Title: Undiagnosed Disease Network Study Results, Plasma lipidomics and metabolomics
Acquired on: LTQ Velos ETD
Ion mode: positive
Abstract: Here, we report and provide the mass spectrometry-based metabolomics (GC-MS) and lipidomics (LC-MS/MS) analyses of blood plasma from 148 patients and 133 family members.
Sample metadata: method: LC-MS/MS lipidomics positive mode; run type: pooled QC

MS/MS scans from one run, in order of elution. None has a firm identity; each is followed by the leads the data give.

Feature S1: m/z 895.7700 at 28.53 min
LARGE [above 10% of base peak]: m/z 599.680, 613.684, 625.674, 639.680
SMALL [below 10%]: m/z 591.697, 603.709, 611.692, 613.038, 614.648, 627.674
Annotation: Ion formula C56H104NaO6+; adduct and structure open. This scan alone may not settle the call.

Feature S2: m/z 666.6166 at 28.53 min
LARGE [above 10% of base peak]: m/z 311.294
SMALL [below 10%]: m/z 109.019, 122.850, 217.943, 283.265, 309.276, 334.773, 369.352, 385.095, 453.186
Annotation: Tentatively the lipid CE 18:2 (C45H76O2, [M+NH4]+). This scan alone may not settle the call.
Peaks:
311.294 C20H39O2+
369.352 C27H45+

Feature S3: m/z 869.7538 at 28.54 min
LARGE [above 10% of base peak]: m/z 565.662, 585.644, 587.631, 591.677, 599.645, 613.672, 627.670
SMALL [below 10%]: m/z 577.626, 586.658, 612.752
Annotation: Ion formula C54H102NaO6+; adduct and structure open. This scan alone may not settle the call.

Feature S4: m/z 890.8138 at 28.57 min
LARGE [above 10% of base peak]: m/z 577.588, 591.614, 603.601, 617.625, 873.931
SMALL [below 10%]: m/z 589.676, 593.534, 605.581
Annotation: Ion formula C56H108NO6+; adduct and structure open. This scan alone may not settle the call.

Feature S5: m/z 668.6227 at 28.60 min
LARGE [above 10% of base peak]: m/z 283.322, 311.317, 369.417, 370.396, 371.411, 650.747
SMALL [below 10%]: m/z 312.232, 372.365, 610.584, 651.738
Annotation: Best ion formula, uncertain: C45H80NO2+. The selected precursor is its M+2 isotope peak.

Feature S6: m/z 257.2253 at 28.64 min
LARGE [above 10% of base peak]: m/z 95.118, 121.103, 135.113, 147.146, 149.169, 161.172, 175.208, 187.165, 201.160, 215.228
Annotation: Ion formula C19H29+; adduct and structure open. This scan alone may not settle the call. Much of the strong signal is not assigned to this ion.

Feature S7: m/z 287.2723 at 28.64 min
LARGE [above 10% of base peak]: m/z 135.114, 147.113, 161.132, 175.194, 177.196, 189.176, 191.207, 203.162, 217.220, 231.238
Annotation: Ion formula C21H35+; adduct and structure open. This scan alone may not settle the call. Much of the strong signal is not assigned to this ion.

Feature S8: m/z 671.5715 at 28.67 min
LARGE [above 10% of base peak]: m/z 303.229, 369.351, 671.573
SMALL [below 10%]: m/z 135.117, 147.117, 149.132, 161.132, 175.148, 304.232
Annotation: Tentatively the lipid CE 18:2 (C45H76O2, [M+Na]+).
Peaks:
147.117 C11H15+
161.132 C12H17+
303.229 C18H32NaO2+
369.351 C27H45+
671.573 precursor

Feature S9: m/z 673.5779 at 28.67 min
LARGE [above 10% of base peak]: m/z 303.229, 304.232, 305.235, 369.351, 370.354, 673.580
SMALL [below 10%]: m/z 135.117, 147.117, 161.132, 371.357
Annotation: Ion formula C45H76NaO2+; adduct and structure open. The selected precursor is its M+2 isotope peak.

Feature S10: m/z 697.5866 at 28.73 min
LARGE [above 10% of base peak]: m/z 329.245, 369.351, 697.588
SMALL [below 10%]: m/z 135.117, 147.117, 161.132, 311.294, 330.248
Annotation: Likely formula C47H78O2 ([M+Na]+, ion C47H78NaO2+). Likely class: Steroids and steroid derivatives.
Peaks:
329.245 C20H34NaO2+
369.351 C27H45+
697.588 precursor

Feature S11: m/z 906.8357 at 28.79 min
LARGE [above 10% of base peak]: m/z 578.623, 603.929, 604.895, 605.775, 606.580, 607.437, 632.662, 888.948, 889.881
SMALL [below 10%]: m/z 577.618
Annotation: Best ion formula, uncertain: C57H110NO6+. The selected precursor is its M+2 isotope peak.

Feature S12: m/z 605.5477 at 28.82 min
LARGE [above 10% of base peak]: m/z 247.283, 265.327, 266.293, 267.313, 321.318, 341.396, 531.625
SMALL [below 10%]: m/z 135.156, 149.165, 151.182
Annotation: Ion formula C39H73O4+; adduct and structure open. This scan alone may not settle the call.

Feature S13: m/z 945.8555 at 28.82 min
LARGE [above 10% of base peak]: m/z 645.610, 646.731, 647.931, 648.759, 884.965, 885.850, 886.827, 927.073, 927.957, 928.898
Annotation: Best ion formula, uncertain: C59H113N2O6+. This ion alone may not settle the call.

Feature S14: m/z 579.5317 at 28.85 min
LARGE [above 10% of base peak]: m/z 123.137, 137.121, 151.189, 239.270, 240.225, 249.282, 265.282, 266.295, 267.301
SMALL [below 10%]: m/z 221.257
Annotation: Ion formula C37H71O4+; adduct and structure open. This scan alone may not settle the call.

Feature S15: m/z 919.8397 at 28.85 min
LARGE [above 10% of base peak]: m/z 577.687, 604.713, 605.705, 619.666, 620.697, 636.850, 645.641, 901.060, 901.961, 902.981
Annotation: Best ion formula, uncertain: C57H111N2O6+. This ion alone may not settle the call.

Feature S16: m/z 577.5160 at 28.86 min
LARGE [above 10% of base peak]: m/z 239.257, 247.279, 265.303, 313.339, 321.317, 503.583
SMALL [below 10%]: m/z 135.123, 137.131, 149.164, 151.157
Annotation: Best ion formula, uncertain: C37H69O4+. This scan alone may not settle the call.

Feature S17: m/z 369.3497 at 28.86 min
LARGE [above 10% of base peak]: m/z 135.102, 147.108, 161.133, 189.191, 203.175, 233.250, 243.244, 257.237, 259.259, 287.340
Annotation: Ion formula C27H45+; adduct and structure open. This scan alone may not settle the call. Much of the strong signal is not assigned to this ion.

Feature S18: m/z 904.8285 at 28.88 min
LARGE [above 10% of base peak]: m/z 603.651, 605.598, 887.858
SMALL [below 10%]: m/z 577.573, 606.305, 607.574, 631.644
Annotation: Ion formula C57H110NO6+; adduct and structure open. This scan alone may not settle the call.

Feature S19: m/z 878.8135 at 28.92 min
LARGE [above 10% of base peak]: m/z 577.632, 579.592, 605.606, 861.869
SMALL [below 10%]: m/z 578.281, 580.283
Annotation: Best ion formula, uncertain: C55H108NO6+.

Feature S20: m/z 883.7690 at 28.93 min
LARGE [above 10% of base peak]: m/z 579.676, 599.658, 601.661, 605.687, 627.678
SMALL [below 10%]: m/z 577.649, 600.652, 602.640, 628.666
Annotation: Likely formula C55H104O6 ([M+Na]+, ion C55H104NaO6+). Likely class: Glycerolipids. This scan alone may not settle the call.
Peaks:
601.661 C43H85+

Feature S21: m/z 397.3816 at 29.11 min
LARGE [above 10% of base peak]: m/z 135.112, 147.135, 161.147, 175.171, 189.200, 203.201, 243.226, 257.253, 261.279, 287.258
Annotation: By mass alone: 135.112 C5H15N2O2+.

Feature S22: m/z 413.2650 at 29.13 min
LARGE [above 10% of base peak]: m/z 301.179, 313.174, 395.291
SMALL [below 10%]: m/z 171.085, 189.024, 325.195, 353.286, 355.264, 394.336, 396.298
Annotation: Best ion formula, uncertain: C24H38NaO4+. This scan alone may not settle the call.
Peaks:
301.179 C19H25O3+
355.264 C24H35O2+ (H3NaO2 lost)
Ranked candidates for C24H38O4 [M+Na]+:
Diisooctyl phthalate, CC(C)CCCCCOC(=O)c1ccccc1C(=O)OCCCCCC(C)C, p=0.08
Dioctyl Phthalate, CCCCCCCCOC(=O)c1ccccc1C(=O)OCCCCCCCC, p=0.06
something else, p=0.86

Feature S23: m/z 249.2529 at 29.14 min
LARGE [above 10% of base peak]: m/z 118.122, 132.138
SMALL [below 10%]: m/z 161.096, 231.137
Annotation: By mass alone: 132.138 C7H18NO+, 118.122 C6H16NO+.

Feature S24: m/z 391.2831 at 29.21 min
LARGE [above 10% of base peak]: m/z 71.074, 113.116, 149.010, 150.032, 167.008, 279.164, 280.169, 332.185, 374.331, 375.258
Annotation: Best ion formula, uncertain: C24H39O4+. Much of the strong signal is not assigned to this ion.

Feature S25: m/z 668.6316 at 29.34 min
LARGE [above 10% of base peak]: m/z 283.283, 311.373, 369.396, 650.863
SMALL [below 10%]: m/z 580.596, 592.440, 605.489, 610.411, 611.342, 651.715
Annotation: Ion formula C45H82NO2+; adduct and structure open. This scan alone may not settle the call.

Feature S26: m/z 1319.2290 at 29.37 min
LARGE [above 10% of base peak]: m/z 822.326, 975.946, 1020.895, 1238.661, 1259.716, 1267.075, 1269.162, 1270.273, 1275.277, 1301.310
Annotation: Best ion formula, uncertain: C90H160NO4+. This ion alone may not settle the call.

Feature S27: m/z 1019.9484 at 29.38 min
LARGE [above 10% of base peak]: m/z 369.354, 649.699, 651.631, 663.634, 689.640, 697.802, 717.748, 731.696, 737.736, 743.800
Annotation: Best ion formula, uncertain: C72H123O2+. This scan alone may not settle the call. Much of the strong signal is not assigned to this ion.

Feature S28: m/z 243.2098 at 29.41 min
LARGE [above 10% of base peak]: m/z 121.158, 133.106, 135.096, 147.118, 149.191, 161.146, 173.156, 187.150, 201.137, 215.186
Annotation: Ion formula C18H27+; adduct and structure open. This scan alone may not settle the call. Much of the strong signal is not assigned to this ion.

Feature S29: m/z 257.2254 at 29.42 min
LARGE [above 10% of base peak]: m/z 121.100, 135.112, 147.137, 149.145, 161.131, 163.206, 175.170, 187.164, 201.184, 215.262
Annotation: Ion formula C19H29+; adduct and structure open. This scan alone may not settle the call. Much of the strong signal is not assigned to this ion.

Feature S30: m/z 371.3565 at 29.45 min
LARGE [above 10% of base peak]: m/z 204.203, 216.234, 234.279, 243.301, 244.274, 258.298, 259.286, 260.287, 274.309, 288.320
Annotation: Best ion formula, uncertain: C27H45+. The selected precursor is its M+2 isotope peak.
